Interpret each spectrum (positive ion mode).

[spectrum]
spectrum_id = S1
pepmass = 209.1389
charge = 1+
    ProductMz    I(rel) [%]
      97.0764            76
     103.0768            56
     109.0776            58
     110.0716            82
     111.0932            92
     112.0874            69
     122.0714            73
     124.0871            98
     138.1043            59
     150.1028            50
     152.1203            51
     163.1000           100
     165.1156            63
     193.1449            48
By mass alone: 111.0932 C6H11N2+, 103.0768 C5H11O2+, 97.0764 C5H9N2+. tR 9.6 min.

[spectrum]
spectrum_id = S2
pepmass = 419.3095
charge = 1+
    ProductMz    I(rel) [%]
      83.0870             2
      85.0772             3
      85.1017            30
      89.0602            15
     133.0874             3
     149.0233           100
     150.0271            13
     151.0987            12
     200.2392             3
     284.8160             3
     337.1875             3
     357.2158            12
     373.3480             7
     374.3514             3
By mass alone: 89.0602 C4H9O2+, 85.1017 C6H13+. Possible markers: 89.0602 (polyethylene glycol unit). tR 9.6 min.

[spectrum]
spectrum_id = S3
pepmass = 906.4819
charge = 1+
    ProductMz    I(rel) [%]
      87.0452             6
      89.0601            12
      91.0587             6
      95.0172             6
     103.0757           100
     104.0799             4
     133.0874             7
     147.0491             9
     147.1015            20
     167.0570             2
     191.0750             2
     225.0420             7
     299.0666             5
By mass alone: 89.0601 C4H9O2+, 87.0452 C4H7O2+. tR 9.8 min.

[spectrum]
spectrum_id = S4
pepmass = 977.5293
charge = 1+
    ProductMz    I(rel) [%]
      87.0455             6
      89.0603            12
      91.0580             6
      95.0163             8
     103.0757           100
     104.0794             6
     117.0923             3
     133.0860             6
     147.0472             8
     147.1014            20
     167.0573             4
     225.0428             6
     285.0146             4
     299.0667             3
By mass alone: 89.0603 C4H9O2+, 87.0455 C4H7O2+. tR 10.1 min.

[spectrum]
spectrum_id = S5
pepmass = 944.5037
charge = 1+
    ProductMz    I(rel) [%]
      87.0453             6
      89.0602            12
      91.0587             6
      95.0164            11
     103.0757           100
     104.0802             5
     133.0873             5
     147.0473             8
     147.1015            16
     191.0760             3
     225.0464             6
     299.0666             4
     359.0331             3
By mass alone: 89.0602 C4H9O2+, 87.0453 C4H7O2+. tR 10.1 min.

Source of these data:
Organism: Homo sapiens
Mass spectrometer: Q Exactive
Preparation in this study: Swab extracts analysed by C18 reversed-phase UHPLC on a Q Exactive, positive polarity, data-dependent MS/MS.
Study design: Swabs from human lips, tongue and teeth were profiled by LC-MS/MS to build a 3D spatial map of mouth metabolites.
Method: C18 RP-UHPLC, Q Exactive, positive mode
Material: mouth swab
Title: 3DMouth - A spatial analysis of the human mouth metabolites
